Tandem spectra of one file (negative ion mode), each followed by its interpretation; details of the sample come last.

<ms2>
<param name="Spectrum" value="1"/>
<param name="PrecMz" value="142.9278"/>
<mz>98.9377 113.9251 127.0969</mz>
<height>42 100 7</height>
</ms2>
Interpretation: Reads as inorganic or metal-containing ion. A better scan would help confirm this. Eluted at 1489 s. Energy setting: 21.5.

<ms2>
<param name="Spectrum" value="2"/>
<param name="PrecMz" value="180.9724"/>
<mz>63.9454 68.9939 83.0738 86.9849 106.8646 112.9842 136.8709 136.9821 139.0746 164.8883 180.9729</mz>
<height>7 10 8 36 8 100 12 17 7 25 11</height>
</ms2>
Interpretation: Reads as inorganic or metal-containing ion. Eluted at 1484 s. Energy setting: 21.5.

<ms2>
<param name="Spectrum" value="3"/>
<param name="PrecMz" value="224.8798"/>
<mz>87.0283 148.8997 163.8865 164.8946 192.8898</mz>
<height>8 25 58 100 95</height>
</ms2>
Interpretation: Reads as inorganic or metal-containing ion. Eluted at 1484 s. Energy setting: 21.5.

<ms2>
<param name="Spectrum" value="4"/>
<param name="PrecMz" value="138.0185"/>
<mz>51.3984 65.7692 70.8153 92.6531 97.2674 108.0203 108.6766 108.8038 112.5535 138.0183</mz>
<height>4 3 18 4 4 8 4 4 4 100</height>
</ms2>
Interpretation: Reads as inorganic or metal-containing ion. A better scan would help confirm this. Eluted at 1486 s. Energy setting: 21.5.

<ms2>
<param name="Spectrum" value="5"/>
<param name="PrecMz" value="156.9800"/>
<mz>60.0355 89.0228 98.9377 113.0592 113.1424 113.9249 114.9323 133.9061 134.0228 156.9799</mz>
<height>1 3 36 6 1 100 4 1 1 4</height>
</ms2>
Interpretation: Reads as inorganic or metal-containing ion. Eluted at 1486 s. Energy setting: 21.5.

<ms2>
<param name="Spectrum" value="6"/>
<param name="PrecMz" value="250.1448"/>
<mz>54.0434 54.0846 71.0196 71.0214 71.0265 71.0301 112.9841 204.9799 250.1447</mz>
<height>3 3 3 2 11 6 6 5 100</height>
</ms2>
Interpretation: Reads as inorganic or metal-containing ion. A better scan would help confirm this. Eluted at 1483 s. Energy setting: 21.5.

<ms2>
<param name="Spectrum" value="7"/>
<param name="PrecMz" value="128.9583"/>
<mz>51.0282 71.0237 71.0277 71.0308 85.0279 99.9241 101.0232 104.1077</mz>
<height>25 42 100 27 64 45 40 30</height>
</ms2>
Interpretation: Reads as inorganic or metal-containing ion. A better scan would help confirm this. The spectrum may be mixed. Eluted at 1486 s. Energy setting: 21.5.

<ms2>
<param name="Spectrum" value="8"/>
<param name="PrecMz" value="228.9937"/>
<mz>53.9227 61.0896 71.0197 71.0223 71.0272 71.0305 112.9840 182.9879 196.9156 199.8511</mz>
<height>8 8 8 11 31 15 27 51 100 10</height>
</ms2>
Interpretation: Losses from the precursor: CH2O2 to 182.9879. The ion is C4H3F6O4-. A better scan would help confirm this. The spectrum may be mixed. Eluted at 1489 s. Energy setting: 21.5.

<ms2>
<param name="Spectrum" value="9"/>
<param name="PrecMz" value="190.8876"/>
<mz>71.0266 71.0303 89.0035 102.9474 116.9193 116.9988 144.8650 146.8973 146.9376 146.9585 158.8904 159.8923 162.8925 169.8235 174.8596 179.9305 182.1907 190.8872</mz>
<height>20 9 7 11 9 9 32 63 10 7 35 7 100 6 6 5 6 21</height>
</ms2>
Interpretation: Reads as inorganic or metal-containing ion. The spectrum may be mixed. Eluted at 1484 s. Energy setting: 21.5.

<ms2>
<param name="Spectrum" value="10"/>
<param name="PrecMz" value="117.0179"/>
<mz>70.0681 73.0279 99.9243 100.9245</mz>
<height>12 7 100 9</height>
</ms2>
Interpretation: Reads as inorganic or metal-containing ion. A better scan would help confirm this. The spectrum may be mixed. Eluted at 1488 s. Energy setting: 21.5.

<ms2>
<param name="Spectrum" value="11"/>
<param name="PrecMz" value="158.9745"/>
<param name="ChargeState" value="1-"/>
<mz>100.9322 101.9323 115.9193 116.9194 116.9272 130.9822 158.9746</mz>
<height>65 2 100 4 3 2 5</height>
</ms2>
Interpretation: Reads as inorganic or metal-containing ion. Eluted at 1485 s. Energy setting: 21.5.

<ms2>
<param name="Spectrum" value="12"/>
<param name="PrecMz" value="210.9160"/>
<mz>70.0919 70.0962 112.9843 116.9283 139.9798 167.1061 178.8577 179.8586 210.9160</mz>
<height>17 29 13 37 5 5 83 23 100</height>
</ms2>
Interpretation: Reads as inorganic or metal-containing ion. Eluted at 1484 s. Energy setting: 21.5.

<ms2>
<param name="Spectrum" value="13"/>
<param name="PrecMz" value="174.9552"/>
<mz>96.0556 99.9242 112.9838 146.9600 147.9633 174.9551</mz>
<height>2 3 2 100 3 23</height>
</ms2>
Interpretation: Losses from the precursor: CO to 146.9600. Ion formula probably C4ClN2O4-. Eluted at 1487 s. Energy setting: 21.5.
Ranked candidates for C4HClN2O4 [M-H]-: 13% 1-chloro-1,3-diazinane-2,4,5,6-tetrone, O=C1NC(=O)N(Cl)C(=O)C1=O; 9% O=C1NC(=O)C(=O)N(Cl)C1=O (in silico); 78% other

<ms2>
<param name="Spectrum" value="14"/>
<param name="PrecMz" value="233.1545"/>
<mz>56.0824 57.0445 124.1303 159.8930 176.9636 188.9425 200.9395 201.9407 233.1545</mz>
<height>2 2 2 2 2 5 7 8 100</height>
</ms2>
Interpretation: Reads as inorganic or metal-containing ion. Eluted at 1485 s. Energy setting: 21.5.

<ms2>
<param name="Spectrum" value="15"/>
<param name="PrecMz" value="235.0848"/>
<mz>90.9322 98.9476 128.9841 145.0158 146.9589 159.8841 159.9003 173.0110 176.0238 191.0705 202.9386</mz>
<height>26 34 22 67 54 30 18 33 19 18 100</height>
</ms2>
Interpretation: Reads as inorganic or metal-containing ion. A better scan would help confirm this. Eluted at 1488 s. Energy setting: 21.5.

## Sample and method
Organism or sample type: Solanum lycopersicum
Mass spectrometer: Thermo Q Exactive Plus Orbitrap
Extract: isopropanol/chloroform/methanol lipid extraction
Strain: Moneymaker
Material: roots
Method: C30 reversed phase, negative mode
Treatment: control (no waterlogging)
Run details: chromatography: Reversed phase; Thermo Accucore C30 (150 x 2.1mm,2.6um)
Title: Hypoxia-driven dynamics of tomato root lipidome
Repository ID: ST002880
